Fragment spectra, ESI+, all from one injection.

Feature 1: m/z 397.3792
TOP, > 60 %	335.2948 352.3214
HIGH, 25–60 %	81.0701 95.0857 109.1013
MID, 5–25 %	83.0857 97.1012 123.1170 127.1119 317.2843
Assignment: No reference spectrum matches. Candidate ion formulas, none certain: C24H49N2O2+ 0.22. Mass differences fit C2H7N to 352.3214. Small ions: 127.1119 C8H15O+, 123.1170 C9H15+, 109.1013 C8H13+, 97.1012 C7H13+, 95.0857 C7H11+, 83.0857 C6H11+, 81.0701 C6H9+. It comes off at 10.8 min.

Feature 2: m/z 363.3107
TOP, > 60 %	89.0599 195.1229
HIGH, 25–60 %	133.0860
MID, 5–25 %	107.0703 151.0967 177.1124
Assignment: Tentatively 3,6,9,12-Tetraoxatetracosan-1-ol, CCCCCCCCCCCCOCCOCCOCCOCCO or a related isomer (C20H42O5, [M+H]+). It comes off at 10.7 min.
Peak assignments: 107.0703: C4H11O3+; 151.0967: C6H15O4+; 195.1229: C8H19O5+
Chance of each structure for C20H42O5 [M+H]+: 3,6,9,12-Tetraoxatetracosan-1-ol, CCCCCCCCCCCCOCCOCCOCCOCCO: 0.50; 2-[2-[2-(2-dodecan-2-yloxyethoxy)ethoxy]ethoxy]ethanol, CCCCCCCCCCC(C)OCCOCCOCCOCCO: 0.08; something else: 0.42

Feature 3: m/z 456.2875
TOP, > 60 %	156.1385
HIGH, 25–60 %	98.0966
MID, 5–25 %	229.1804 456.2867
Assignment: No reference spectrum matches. Candidate ion formulas, none certain: C24H43NO5P+ 0.39. Small ions: 156.1385 C9H18NO+, 98.0966 C6H12N+. It comes off at 11.0 min.

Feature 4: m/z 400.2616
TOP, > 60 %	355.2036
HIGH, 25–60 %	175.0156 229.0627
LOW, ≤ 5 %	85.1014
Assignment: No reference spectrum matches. Candidate ion formulas, none certain: C21H39NO4P+ 0.76. Assuming C21H39NO4P+: main product ions: 355.2036 C19H32O4P+, 229.0627 C10H14O4P+, 175.0156 C6H8O4P+, 85.1014 C6H13+. Mass differences fit C2H7N to 355.2036. It comes off at 10.6 min.

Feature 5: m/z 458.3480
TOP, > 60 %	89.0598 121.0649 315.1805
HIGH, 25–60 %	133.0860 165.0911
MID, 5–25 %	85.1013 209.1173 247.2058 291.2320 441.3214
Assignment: Tentatively CCCCCCCCCc1ccc(OCCOCCOCCOCCOCCO)cc1 or a related isomer (C25H44O6, [M+NH4]+). Likely class: Benzene and substituted derivatives. It comes off at 10.5 min.
Peak assignments: 85.1013: C6H13+; 121.0649: C8H9O+; 165.0911: C10H13O2+; 209.1173: C12H17O3+; 247.2058: C17H27O+; 315.1805: C16H27O6+; 441.3214: C25H45O6+ loss of NH3
Chance of each structure for C25H44O6 [M+NH4]+: CCCCCCC(C)(C)c1ccc(OCCOCCOCCOCCOCCO)cc1: 0.28; CCCCCCCCCc1ccc(OCCOCCOCCOCCOCCO)cc1: 0.14; something else: 0.58

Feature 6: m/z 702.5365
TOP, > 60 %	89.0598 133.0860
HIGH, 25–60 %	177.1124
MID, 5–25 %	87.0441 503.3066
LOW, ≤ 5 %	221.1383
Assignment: Best ion formula, uncertain: C35H76NO12+. It comes off at 10.8 min.
Peak assignments: 87.0441: C4H7O2+; 89.0598: C4H9O2+; 177.1124: C8H17O4+; 221.1383: C10H21O5+; 503.3066: C22H47O12+
Chance of each structure for C35H72O12 [M+NH4]+: CCCCCCCCCCCCCOCCOCCOCCOCCOCCOCCOCCOCCOCCOCCOCCO: 0.41; something else: 0.59

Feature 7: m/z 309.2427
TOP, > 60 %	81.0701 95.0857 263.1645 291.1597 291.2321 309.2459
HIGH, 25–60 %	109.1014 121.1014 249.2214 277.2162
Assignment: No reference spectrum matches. No confident formula. Mass differences fit H2O to 291.2321, CH4O to 277.2162, C2H4O2 to 249.2214. Small ions: 109.1014 C8H13+, 95.0857 C7H11+, 81.0701 C6H9+. It comes off at 10.6 min.

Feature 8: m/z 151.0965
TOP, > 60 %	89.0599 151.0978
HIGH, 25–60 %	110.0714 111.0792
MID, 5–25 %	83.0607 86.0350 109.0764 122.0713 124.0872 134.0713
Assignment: The ion is C6H15O4+. It comes off at 10.9 min.

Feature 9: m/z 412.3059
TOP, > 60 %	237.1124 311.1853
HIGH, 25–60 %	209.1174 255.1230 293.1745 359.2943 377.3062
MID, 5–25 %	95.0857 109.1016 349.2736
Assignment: Best ion formula, uncertain: C23H42NO5+. It comes off at 10.6 min.
Peak assignments: 95.0857: C7H11+; 109.1016: C8H13+; 209.1174: C12H17O3+; 255.1230: C13H19O5+; 311.1853: C17H27O5+; 349.2736: C22H37O3+ loss of CH5NO2

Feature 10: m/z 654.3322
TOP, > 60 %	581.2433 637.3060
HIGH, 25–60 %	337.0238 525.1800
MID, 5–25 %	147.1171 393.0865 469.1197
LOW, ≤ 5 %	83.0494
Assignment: [M+NH4]+ of C33H50O8P2; best candidate, uncertain: CC(C)(C)c1ccc(OP2(=O)OCC3(CO2)COP(=O)(Oc2ccc(C(C)(C)C)cc2C(C)(C)C)OC3)c(C(C)(C)C)c1. It comes off at 10.9 min.
Peak assignments: 83.0494: C5H7O+; 147.1171: C11H15+; 337.0238: C11H15O8P2+; 393.0865: C15H23O8P2+; 525.1800: C25H35O8P2+; 581.2433: C29H43O8P2+ loss of C4H11N; 637.3060: C33H51O8P2+ loss of NH3
Chance of each structure for C33H50O8P2 [M+NH4]+: CC(C)(C)c1ccc(OP2(=O)OCC3(CO2)COP(=O)(Oc2ccc(C(C)(C)C)cc2C(C)(C)C)OC3)c(C(C)(C)C)c1: 0.66; something else: 0.34

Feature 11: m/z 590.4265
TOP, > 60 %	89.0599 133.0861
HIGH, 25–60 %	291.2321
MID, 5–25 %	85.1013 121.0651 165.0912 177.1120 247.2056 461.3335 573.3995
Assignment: Tentatively CCCCCCCCCc1ccc(OCCOCCOCCOCCOCCOCCOCCOCCO)cc1 or a related isomer (C31H56O9, [M+NH4]+). It comes off at 10.5 min.
Peak assignments: 85.1013: C6H13+; 121.0651: C8H9O+; 165.0912: C10H13O2+; 247.2056: C17H27O+; 291.2321: C19H31O2+; 573.3995: C31H57O9+ loss of NH3
Chance of each structure for C31H56O9 [M+NH4]+: CCCCCCCCCc1ccc(OCCOCCOCCOCCOCCOCCOCCOCCO)cc1: 0.30; CCCCCCC(C)(C)c1ccc(OCCOCCOCCOCCOCCOCCOCCOCCO)cc1: 0.20; something else: 0.50

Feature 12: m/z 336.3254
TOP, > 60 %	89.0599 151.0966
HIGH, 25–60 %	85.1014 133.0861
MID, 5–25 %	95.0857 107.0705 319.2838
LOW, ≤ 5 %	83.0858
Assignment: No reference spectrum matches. No confident formula. Small ions: 107.0705 C4H11O3+, 95.0857 C7H11+, 89.0599 C4H9O2+, 85.1014 C6H13+. Often a marker: 89.0599 (polyethylene glycol unit); isomers are possible. It comes off at 10.8 min.

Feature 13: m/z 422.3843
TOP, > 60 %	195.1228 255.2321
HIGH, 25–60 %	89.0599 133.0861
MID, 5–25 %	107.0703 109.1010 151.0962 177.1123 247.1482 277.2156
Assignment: Tentatively 2-[2-[2-(2-pentadecoxyethoxy)ethoxy]ethoxy]ethanol, CCCCCCCCCCCCCCCOCCOCCOCCOCCO or a related isomer (C23H48O5, [M+NH4]+). It comes off at 10.9 min.
Peak assignments: 107.0703: C4H11O3+; 109.1010: C8H13+; 151.0962: C6H15O4+; 195.1228: C8H19O5+
Chance of each structure for C23H48O5 [M+NH4]+: 2-[2-[2-(2-pentadecoxyethoxy)ethoxy]ethoxy]ethanol, CCCCCCCCCCCCCCCOCCOCCOCCOCCO: 0.52; CC(C)CCCC(C)CCCC(C)CCOCCOCCOCCOCCO: 0.05; something else: 0.43

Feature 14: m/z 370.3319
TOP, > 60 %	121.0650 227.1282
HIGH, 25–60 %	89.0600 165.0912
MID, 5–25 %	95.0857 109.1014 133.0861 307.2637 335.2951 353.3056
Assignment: Best ion formula, uncertain: C22H44NO3+. It comes off at 10.6 min.
Peak assignments: 95.0857: C7H11+; 109.1014: C8H13+; 121.0650: C8H9O+; 165.0912: C10H13O2+; 307.2637: C20H35O2+ loss of C2H9NO; 335.2951: C22H39O2+ loss of H2O + NH3; 353.3056: C22H41O3+ loss of NH3

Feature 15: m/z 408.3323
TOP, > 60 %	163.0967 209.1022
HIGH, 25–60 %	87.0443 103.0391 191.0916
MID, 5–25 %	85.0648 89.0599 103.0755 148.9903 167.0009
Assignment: C21H46NO6+; most likely C21H42O6 as [M+NH4]+. No structure assigned. It comes off at 10.8 min.
Peak assignments: 85.0648: C5H9O+; 87.0443: C4H7O2+; 103.0391: C4H7O3+; 103.0755: C5H11O2+; 163.0967: C7H15O4+; 191.0916: C8H15O5+; 209.1022: C8H17O6+
Chance of each structure for C21H42O6 [M+NH4]+: 2-[2-[2-(2-tridecoxyethoxy)ethoxy]ethoxy]acetic acid, CCCCCCCCCCCCCOCCOCCOCCOCC(=O)O: 0.30; something else: 0.70

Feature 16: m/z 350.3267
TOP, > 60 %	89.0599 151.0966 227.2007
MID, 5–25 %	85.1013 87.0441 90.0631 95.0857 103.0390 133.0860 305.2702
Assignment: The ion is C19H44NO4+. It comes off at 10.5 min.
Peak assignments: 85.1013: C6H13+; 87.0441: C4H7O2+; 95.0857: C7H11+; 103.0390: C4H7O3+; 151.0966: C6H15O4+

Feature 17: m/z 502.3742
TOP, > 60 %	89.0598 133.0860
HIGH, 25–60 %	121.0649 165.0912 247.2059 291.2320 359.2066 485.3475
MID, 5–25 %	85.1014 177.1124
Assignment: Tentatively CCCCCCCCCc1ccc(OCCOCCOCCOCCOCCOCCO)cc1 or a related isomer (C27H48O7, [M+NH4]+). Likely class: Benzene and substituted derivatives. It comes off at 10.5 min.
Peak assignments: 85.1014: C6H13+; 121.0649: C8H9O+; 165.0912: C10H13O2+; 247.2059: C17H27O+; 359.2066: C18H31O7+; 485.3475: C27H49O7+ loss of NH3
Chance of each structure for C27H48O7 [M+NH4]+: CCCCCCC(C)(C)c1ccc(OCCOCCOCCOCCOCCOCCO)cc1: 0.21; CCCCCCCCCc1ccc(OCCOCCOCCOCCOCCOCCO)cc1: 0.14; something else: 0.65

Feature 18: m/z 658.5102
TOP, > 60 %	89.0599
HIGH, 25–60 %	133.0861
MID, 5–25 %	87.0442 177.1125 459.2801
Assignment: C33H72NO11+; most likely C33H68O11 as [M+NH4]+. No structure assigned. It comes off at 10.8 min.
Peak assignments: 87.0442: C4H7O2+; 89.0599: C4H9O2+; 177.1125: C8H17O4+; 459.2801: C20H43O11+
Chance of each structure for C33H68O11 [M+NH4]+: C13-Alcohol-10-ethoxylate, CCCCCCCCCCCCCOCCOCCOCCOCCOCCOCCOCCOCCOCCOCCO: 0.23; CCCCCCCCCCCC(C)OCCOCCOCCOCCOCCOCCOCCOCCOCCOCCO: 0.20; CC(C)CCCCCCCCCCOCCOCCOCCOCCOCCOCCOCCOCCOCCOCCO: 0.05; something else: 0.52

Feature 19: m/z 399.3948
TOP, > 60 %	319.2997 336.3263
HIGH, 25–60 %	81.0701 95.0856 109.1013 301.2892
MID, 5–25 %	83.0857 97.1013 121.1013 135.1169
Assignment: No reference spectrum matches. Candidate ion formulas, none certain: C24H51N2O2+ 0.43. Small ions: 135.1169 C10H15+, 109.1013 C8H13+, 97.1013 C7H13+, 95.0856 C7H11+, 83.0857 C6H11+, 81.0701 C6H9+. It comes off at 10.8 min.

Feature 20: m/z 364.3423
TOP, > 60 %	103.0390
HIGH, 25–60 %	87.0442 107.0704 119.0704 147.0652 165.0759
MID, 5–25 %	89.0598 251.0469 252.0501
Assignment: C20H46NO4+; most likely C20H42O4 as [M+NH4]+. No structure assigned. This scan alone may not settle the call. It comes off at 10.8 min.
Peak assignments: 87.0442: C4H7O2+; 103.0390: C4H7O3+; 107.0704: C4H11O3+; 119.0704: C5H11O3+

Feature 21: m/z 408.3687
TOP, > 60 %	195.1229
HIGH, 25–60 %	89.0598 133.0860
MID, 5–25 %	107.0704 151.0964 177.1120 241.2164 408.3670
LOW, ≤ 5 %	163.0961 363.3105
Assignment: C22H50NO5+; most likely C22H46O5 as [M+NH4]+. No structure assigned. It comes off at 10.7 min.
Peak assignments: 107.0704: C4H11O3+; 151.0964: C6H15O4+; 163.0961: C7H15O4+; 195.1229: C8H19O5+; 363.3105: C20H43O5+ loss of C2H7N; 408.3670: C22H50NO5+ precursor
Chance of each structure for C22H46O5 [M+NH4]+: 2-[2-[2-(2-tetradecoxyethoxy)ethoxy]ethoxy]ethanol, CCCCCCCCCCCCCCOCCOCCOCCOCCO: 0.30; CCCCCCCCCCCCC(C)OCCOCCOCCOCCO (in silico): 0.03; something else: 0.67

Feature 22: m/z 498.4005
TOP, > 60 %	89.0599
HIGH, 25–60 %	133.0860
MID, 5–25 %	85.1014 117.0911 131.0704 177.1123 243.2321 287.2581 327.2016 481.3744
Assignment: Tentatively CCCCCCCCCCCOCCOCCOCCOCCOCCOCCOCCO or a related isomer (C25H52O8, [M+NH4]+). It comes off at 10.5 min.
Peak assignments: 85.1014: C6H13+; 89.0599: C4H9O2+; 117.0911: C6H13O2+; 131.0704: C6H11O3+; 177.1123: C8H17O4+; 243.2321: C15H31O2+; 327.2016: C14H31O8+; 481.3744: C25H53O8+ loss of NH3
Chance of each structure for C25H52O8 [M+NH4]+: CCCCCCCCCCCOCCOCCOCCOCCOCCOCCOCCO: 0.55; something else: 0.45

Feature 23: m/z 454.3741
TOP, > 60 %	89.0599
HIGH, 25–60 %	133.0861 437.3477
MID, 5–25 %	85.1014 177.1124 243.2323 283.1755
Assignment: Tentatively CCCCCCCCCCCOCCOCCOCCOCCOCCOCCO or a related isomer (C23H48O7, [M+NH4]+). It comes off at 10.5 min.
Peak assignments: 85.1014: C6H13+; 89.0599: C4H9O2+; 177.1124: C8H17O4+; 243.2323: C15H31O2+; 283.1755: C12H27O7+; 437.3477: C23H49O7+ loss of NH3
Chance of each structure for C23H48O7 [M+NH4]+: CCCCCCCCCCCOCCOCCOCCOCCOCCOCCO: 0.66; something else: 0.34

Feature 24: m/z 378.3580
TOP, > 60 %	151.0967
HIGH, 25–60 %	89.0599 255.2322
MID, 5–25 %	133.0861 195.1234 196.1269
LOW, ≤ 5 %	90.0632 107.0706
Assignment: Tentatively 2-[2-(2-pentadecoxyethoxy)ethoxy]ethanol, CCCCCCCCCCCCCCCOCCOCCOCCO or a related isomer (C21H44O4, [M+NH4]+). It comes off at 10.9 min.
Peak assignments: 107.0706: C4H11O3+; 151.0967: C6H15O4+
Chance of each structure for C21H44O4 [M+NH4]+: 2-[2-(2-pentadecoxyethoxy)ethoxy]ethanol, CCCCCCCCCCCCCCCOCCOCCOCCO: 0.52; something else: 0.48

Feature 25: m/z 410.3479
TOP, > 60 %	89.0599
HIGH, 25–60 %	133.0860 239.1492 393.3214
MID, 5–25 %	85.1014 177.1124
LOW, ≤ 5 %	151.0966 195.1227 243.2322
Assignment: Tentatively 2-[2-[2-[2-(2-undecoxyethoxy)ethoxy]ethoxy]ethoxy]ethanol, CCCCCCCCCCCOCCOCCOCCOCCOCCO or a related isomer (C21H44O6, [M+NH4]+). It comes off at 10.5 min.
Peak assignments: 85.1014: C6H13+; 151.0966: C6H15O4+; 195.1227: C8H19O5+; 239.1492: C10H23O6+; 393.3214: C21H45O6+ loss of NH3
Chance of each structure for C21H44O6 [M+NH4]+: 2-[2-[2-[2-(2-undecoxyethoxy)ethoxy]ethoxy]ethoxy]ethanol, CCCCCCCCCCCOCCOCCOCCOCCOCCO: 0.66; CC(C)CCCCCCCCOCCOCCOCCOCCOCCO: 0.05; something else: 0.29

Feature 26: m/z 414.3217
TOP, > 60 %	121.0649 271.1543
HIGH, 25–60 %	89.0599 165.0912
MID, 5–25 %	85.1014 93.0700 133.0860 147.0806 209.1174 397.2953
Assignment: C23H44NO5+; most likely C23H40O5 as [M+NH4]+. No structure assigned. It comes off at 10.6 min.
Peak assignments: 85.1014: C6H13+; 93.0700: C7H9+; 121.0649: C8H9O+; 147.0806: C10H11O+; 165.0912: C10H13O2+; 209.1174: C12H17O3+; 271.1543: C14H23O5+; 397.2953: C23H41O5+ loss of NH3
Chance of each structure for C23H40O5 [M+NH4]+: CCCCCCC(C)(C)c1ccc(OCCOCCOCCOCCO)cc1: 0.30; something else: 0.70

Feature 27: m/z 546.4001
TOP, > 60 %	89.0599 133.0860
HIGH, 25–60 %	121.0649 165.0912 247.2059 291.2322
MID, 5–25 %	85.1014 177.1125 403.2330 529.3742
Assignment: Tentatively CCCCCCCCCc1ccc(OCCOCCOCCOCCOCCOCCOCCO)cc1 or a related isomer (C29H52O8, [M+NH4]+). It comes off at 10.5 min.
Peak assignments: 85.1014: C6H13+; 121.0649: C8H9O+; 165.0912: C10H13O2+; 247.2059: C17H27O+; 291.2322: C19H31O2+; 403.2330: C20H35O8+; 529.3742: C29H53O8+ loss of NH3
Chance of each structure for C29H52O8 [M+NH4]+: CCCCCCCCCc1ccc(OCCOCCOCCOCCOCCOCCOCCO)cc1: 0.22; CCCCCCC(C)(C)c1ccc(OCCOCCOCCOCCOCCOCCOCCO)cc1: 0.18; something else: 0.60

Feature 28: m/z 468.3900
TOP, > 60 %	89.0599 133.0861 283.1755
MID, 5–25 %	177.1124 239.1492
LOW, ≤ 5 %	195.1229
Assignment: C24H54NO7+; most likely C24H50O7 as [M+NH4]+. No structure assigned. Likely class: Organooxygen compounds. It comes off at 10.5 min.
Peak assignments: 195.1229: C8H19O5+; 239.1492: C10H23O6+; 283.1755: C12H27O7+
Chance of each structure for C24H50O7 [M+NH4]+: Hexaethylene glycol monododecyl ether, CCCCCCCCCCCCOCCOCCOCCOCCOCCOCCO: 0.22; CCCCCCCCCCC(C)OCCOCCOCCOCCOCCOCCO (in silico): 0.05; something else: 0.73

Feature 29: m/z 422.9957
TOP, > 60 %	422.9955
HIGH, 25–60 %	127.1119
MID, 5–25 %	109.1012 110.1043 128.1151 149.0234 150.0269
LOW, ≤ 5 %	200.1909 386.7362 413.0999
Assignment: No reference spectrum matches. No confident formula. Small ions: 127.1119 C8H15O+, 109.1012 C8H13+. It comes off at 10.9 min.

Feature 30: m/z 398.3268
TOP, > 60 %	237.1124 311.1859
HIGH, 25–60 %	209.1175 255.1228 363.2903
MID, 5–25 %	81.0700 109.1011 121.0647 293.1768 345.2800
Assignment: Best ion formula, uncertain: C23H44NO4+. This spectrum alone may not be enough to confirm it. It comes off at 10.6 min.
Peak assignments: 81.0700: C6H9+; 109.1011: C8H13+; 121.0647: C8H9O+; 209.1175: C12H17O3+; 345.2800: C23H37O2+ loss of 2 H2O + NH3; 363.2903: C23H39O3+ loss of H2O + NH3

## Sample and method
Source given for the study: Ocean Environmental Samples
Acquired on: Q Exactive
Study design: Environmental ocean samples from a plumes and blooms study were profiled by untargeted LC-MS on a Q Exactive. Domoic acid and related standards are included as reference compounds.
Method: Q Exactive LC-MS
Study: 220420 PlumesBlooms EnvMetabOrbi
